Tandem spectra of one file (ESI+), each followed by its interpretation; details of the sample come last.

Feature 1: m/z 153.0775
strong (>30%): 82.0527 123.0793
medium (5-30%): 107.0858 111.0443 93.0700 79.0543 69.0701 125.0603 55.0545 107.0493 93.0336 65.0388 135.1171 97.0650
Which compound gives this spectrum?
C6H9N4O+; most likely C6H8N4O as [M+H]+. No structure assigned. Confidence 0.84. Eluted at 1.0 min.
Peak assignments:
  55.0545: C4H7+ (C2H2N4O lost)

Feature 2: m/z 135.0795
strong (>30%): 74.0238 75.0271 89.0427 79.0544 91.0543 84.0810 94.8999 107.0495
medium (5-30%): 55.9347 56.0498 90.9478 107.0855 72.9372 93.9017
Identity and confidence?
Precursor loses CO to 107.0855. Low-mass fragments fit 107.0855 C8H11+, 107.0495 C7H7O+, 91.0543 C7H7+, 79.0544 C6H7+. Commonly read as 91.0543 (benzyl or tropylium), though other structures fit. Eluted at 1.0 min.

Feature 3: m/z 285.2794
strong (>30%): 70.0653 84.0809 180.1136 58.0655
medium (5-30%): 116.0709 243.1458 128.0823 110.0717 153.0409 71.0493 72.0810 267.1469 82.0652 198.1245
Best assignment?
Low-mass fragments fit 84.0809 C5H10N+, 82.0652 C5H8N+, 72.0810 C4H10N+, 71.0493 C4H7O+, 70.0653 C4H8N+, 58.0655 C3H8N+. Commonly read as 84.0809 (lysine or pipecolate immonium), 70.0653 (proline immonium), though other structures fit. Eluted at 1.0 min.

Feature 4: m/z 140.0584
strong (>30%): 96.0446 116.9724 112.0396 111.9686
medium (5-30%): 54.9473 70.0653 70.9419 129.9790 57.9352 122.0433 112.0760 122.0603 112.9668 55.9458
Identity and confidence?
Low-mass fragments fit 112.0396 C5H6NO2+, 70.0653 C4H8N+. Commonly read as 70.0653 (proline immonium), though other structures fit. Eluted at 1.0 min.

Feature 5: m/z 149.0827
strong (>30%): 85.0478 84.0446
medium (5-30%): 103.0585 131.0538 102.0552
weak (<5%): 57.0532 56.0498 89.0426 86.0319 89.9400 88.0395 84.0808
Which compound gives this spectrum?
Low-mass fragments fit 84.0446 C4H6NO+. Commonly read as 84.0446 (glutamate or glutamine fragment), though other structures fit. Eluted at 1.0 min.

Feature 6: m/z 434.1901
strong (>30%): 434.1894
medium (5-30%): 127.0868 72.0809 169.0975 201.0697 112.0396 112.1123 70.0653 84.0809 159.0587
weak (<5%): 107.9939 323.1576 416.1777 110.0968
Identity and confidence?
C17H32N5O4S2+; most likely C17H31N5O4S2 as [M+H]+. No structure assigned. Likely class: Carboxylic acids and derivatives. Confidence 0.85. Eluted at 1.1 min.
Peak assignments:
  434.1894: C17H32N5O4S2+ (precursor)
  416.1777: C17H30N5O3S2+ (H2O lost)
  323.1576: C12H27N4O2S2+ (C5H5NO2 lost)
  169.0975: C8H13N2O2+
  159.0587: C6H11N2OS+
  127.0868: C6H11N2O+
  112.1123: C7H14N+
  112.0396: C5H6NO2+
  110.0968: C7H12N+
  107.9939: C2H6NS2+
  84.0809: C5H10N+
  72.0809: C4H10N+
  70.0653: C4H8N+

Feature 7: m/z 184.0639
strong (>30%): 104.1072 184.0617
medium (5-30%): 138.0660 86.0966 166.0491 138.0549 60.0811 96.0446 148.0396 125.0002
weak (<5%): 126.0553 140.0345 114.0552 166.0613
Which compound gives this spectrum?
Tentative composition C5H14NO4S+. The call may need more than this one scan. Confidence 0.82. Eluted at 1.1 min.
Candidates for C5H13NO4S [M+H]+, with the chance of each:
  choline sulfate, C[N+](C)(C)CCOS(=O)(=O)[O-] (0.52)
  not listed (0.48)
Peak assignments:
  104.1072: C5H14NO+ (SO3 lost)
  96.0446: C5H6NO+ (H8O3S lost)
  86.0966: C5H12N+ (H2O4S lost)
  60.0811: C3H10N+ (C2H4O4S lost)

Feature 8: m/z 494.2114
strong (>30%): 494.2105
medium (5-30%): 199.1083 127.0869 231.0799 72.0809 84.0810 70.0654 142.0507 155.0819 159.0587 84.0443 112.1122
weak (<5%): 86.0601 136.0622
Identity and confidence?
Low-mass fragments fit 155.0819 C7H11N2O2+, 142.0507 C6H8NO3+, 127.0869 C6H11N2O+, 112.1122 C7H14N+, 86.0601 C4H8NO+, 84.0810 C5H10N+, 84.0443 C4H6NO+, 72.0809 C4H10N+, 70.0654 C4H8N+. Commonly read as 84.0810 (lysine or pipecolate immonium), 84.0443 (glutamate or glutamine fragment), 70.0654 (proline immonium), though other structures fit. Tentative formulas, best first: C27H32N3O4S+ (score 0.17, explains 89%). Eluted at 1.1 min.

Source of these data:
Organism or sample type: Mus musculus
Instrument: Q Exactive
Study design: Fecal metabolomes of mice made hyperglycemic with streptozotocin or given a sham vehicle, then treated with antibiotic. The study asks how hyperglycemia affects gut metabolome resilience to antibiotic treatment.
Material: feces
Strain: C57BL/6J
Method: Q Exactive
Data set: Hyperglycemic Gut Antibiotic Resilience
Repository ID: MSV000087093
